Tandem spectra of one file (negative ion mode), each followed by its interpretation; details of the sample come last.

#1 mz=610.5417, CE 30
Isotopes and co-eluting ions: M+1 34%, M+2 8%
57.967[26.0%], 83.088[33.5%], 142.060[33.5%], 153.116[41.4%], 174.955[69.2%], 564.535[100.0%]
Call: Best ion formula, uncertain: C37H72NO5-. It comes off at 36.6 min.

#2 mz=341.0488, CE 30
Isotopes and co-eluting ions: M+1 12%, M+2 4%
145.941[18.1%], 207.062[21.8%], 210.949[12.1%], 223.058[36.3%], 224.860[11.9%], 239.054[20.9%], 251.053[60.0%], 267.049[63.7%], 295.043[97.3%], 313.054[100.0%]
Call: Formula candidates: C10H17N2O7S2- 0.44. Losses from the precursor: CO to 313.054, CH2O2 to 295.043, C2H2O3 to 267.049. It comes off at 36.7 min.

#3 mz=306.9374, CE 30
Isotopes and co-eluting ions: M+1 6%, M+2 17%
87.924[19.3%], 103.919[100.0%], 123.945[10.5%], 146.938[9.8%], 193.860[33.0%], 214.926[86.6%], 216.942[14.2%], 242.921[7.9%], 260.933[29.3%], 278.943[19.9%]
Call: Likely inorganic or metal-containing ion. Confidence 0.80. It comes off at 36.9 min.

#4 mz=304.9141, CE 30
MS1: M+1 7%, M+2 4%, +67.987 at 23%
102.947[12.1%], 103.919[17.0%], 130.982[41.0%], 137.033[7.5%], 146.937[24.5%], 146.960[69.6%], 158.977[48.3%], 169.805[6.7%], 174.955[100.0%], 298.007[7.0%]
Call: Likely inorganic or metal-containing ion. Confidence 0.80. It comes off at 37.5 min.

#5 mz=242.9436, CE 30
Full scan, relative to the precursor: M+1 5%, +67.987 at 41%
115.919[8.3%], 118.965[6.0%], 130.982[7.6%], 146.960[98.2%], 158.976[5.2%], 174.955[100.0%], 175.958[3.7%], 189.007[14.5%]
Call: Likely inorganic or metal-containing ion. A better scan would help confirm this. Confidence 0.78. It comes off at 37.6 min.

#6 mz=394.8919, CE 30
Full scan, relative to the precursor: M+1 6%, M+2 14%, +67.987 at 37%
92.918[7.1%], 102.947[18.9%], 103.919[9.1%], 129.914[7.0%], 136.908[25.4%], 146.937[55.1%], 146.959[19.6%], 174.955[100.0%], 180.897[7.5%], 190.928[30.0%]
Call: Likely inorganic or metal-containing ion. Confidence 0.80. It comes off at 37.6 min.

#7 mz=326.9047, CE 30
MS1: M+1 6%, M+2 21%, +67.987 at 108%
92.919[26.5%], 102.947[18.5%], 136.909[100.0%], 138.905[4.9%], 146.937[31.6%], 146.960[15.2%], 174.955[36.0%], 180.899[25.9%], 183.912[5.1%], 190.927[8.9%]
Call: Likely inorganic or metal-containing ion. Confidence 0.80. It comes off at 37.6 min.

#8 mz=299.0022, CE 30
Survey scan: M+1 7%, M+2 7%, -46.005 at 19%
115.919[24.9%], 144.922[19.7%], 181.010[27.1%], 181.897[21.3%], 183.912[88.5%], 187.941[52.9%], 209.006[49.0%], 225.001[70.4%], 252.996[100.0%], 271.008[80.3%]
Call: Losses from the precursor: CO to 271.008, CH2O2 to 252.996. It comes off at 38.0 min.

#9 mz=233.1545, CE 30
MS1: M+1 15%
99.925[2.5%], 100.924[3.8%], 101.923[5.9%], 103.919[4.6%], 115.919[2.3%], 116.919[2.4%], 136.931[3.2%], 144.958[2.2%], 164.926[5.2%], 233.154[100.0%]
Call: Likely inorganic or metal-containing ion. Confidence 0.80. It comes off at 38.0 min.

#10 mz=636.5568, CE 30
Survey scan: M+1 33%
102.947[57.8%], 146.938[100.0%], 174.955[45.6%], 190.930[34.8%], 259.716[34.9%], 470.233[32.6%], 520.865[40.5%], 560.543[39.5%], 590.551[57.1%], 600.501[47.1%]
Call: Best ion formula, uncertain: C39H74NO5-. Much of the strong signal is not assigned to this ion. It comes off at 38.1 min.

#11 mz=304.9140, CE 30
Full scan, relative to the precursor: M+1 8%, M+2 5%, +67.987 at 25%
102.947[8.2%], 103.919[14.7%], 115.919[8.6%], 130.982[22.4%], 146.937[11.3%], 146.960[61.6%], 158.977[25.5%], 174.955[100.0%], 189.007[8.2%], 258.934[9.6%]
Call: Likely inorganic or metal-containing ion. Confidence 0.80. It comes off at 38.3 min.

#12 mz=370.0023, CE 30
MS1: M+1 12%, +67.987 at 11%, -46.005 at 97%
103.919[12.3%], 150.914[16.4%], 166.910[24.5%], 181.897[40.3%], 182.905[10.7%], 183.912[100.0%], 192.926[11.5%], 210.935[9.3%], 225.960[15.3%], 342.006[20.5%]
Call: Likely inorganic or metal-containing ion. Confidence 0.80. It comes off at 38.3 min.

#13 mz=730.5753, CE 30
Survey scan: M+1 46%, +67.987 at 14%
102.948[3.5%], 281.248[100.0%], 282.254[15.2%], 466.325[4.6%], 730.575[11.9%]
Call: The ion is C41H81NO7P-. It comes off at 38.4 min.

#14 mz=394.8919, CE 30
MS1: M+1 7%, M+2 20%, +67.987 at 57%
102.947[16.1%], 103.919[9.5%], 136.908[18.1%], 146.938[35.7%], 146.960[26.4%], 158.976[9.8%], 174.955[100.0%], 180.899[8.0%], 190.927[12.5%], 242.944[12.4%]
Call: Likely inorganic or metal-containing ion. Confidence 0.80. It comes off at 38.8 min.

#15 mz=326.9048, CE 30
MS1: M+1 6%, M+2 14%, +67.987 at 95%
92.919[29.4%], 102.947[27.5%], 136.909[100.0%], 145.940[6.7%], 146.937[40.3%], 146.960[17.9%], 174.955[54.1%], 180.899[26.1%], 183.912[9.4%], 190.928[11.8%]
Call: Likely inorganic or metal-containing ion. Confidence 0.80. It comes off at 38.9 min.

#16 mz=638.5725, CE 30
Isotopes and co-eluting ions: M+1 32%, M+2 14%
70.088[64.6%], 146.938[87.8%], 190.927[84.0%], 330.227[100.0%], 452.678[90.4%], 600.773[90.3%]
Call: Likely inorganic or metal-containing ion. Confidence 0.65. It comes off at 38.9 min.

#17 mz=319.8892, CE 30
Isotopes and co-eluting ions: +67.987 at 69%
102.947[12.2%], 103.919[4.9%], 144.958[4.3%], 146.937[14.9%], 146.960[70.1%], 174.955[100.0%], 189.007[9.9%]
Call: Likely inorganic or metal-containing ion. Confidence 0.80. It comes off at 38.9 min.

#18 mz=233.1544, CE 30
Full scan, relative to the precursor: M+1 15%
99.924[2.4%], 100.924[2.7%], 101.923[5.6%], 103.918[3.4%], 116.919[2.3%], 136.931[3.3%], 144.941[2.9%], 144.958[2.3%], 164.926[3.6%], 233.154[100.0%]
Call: Likely inorganic or metal-containing ion. Confidence 0.80. It comes off at 39.1 min.

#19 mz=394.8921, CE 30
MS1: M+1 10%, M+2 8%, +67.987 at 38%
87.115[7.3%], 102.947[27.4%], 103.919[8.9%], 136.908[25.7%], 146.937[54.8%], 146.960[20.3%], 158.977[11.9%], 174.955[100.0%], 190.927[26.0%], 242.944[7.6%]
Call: Likely inorganic or metal-containing ion. Confidence 0.80. It comes off at 39.2 min.

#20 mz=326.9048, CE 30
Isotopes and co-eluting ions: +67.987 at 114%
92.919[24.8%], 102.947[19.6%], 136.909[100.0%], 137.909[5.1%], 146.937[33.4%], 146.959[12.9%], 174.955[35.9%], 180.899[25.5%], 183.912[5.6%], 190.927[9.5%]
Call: Likely inorganic or metal-containing ion. Confidence 0.80. It comes off at 39.4 min.

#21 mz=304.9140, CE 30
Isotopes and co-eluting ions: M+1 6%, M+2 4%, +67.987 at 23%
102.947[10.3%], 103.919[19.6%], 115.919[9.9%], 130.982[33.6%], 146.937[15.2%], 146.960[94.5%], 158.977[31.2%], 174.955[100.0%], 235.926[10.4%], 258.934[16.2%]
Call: Likely inorganic or metal-containing ion. Confidence 0.80. It comes off at 39.4 min.

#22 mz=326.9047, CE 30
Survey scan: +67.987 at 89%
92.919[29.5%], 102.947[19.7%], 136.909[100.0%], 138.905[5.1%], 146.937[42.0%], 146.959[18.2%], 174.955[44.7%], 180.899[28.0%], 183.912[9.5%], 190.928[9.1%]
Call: Likely inorganic or metal-containing ion. Confidence 0.80. It comes off at 40.0 min.

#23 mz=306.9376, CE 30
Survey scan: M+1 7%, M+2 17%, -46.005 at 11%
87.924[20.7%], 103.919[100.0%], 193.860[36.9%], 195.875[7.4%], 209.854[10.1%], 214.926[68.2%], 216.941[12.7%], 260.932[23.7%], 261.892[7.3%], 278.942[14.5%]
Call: Likely inorganic or metal-containing ion. Confidence 0.80. It comes off at 40.1 min.

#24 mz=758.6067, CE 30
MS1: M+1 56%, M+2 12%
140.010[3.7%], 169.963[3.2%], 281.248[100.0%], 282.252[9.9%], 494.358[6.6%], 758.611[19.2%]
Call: The ion is C43H85NO7P-. It comes off at 40.2 min.

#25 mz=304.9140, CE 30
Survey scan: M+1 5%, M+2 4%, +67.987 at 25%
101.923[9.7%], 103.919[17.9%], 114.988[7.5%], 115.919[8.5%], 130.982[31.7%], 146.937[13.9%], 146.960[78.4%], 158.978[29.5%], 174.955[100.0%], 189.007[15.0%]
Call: Likely inorganic or metal-containing ion. Confidence 0.80. It comes off at 40.2 min.

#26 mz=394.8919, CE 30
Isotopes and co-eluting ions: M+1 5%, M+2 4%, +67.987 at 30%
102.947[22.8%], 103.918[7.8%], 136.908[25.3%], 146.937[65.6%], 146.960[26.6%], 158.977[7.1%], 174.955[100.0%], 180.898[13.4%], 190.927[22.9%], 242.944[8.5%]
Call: Likely inorganic or metal-containing ion. Confidence 0.80. It comes off at 40.3 min.

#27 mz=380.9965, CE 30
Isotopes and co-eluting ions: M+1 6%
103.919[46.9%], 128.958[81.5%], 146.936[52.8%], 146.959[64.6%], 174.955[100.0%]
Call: Likely inorganic or metal-containing ion. Confidence 0.65. It comes off at 40.4 min.

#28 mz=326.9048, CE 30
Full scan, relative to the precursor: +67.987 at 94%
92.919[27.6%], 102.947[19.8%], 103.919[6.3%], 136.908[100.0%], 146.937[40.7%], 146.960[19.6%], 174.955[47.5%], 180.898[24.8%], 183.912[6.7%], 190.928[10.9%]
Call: Likely inorganic or metal-containing ion. Confidence 0.80. It comes off at 40.6 min.

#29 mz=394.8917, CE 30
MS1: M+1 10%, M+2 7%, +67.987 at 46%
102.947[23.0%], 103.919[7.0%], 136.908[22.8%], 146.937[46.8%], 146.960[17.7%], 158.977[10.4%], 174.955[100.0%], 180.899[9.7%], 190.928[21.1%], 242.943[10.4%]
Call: Likely inorganic or metal-containing ion. Confidence 0.80. It comes off at 41.3 min.

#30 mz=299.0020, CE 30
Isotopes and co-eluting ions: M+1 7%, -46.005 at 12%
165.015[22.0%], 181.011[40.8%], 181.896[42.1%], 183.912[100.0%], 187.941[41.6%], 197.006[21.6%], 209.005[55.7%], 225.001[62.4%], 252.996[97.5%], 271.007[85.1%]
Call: Losses from the precursor: CO to 271.007, CH2O2 to 252.996. It comes off at 41.8 min.

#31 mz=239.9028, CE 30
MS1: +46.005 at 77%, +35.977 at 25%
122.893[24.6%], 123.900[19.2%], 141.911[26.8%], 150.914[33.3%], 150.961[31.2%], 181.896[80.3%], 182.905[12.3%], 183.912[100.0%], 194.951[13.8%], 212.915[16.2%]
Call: Likely inorganic or metal-containing ion. Confidence 0.80. It comes off at 42.3 min.

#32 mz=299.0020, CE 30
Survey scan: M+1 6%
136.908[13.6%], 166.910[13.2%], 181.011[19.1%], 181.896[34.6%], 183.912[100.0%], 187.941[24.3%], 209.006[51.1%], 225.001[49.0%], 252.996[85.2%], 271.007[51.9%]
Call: Losses from the precursor: CO to 271.007, CH2O2 to 252.996. It comes off at 42.9 min.

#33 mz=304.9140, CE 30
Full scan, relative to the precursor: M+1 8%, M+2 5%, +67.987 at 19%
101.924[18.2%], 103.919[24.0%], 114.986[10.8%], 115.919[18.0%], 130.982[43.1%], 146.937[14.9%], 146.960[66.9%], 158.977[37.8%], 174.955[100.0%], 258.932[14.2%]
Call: Likely inorganic or metal-containing ion. Confidence 0.80. It comes off at 43.5 min.

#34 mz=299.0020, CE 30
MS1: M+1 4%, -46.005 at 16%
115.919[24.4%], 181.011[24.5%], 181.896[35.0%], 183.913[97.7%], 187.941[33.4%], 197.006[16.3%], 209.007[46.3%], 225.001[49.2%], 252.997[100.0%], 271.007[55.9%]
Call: Losses from the precursor: CO to 271.007, CH2O2 to 252.997. It comes off at 43.8 min.

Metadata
Species named by the depositors: Reticulitermes speratus
Acquired on: Q Exactive
Sample metadata: tissue: Secondary queen midgut content; isolate: SQMC_MT552; organism: Reticulitermes speratus; sex: female
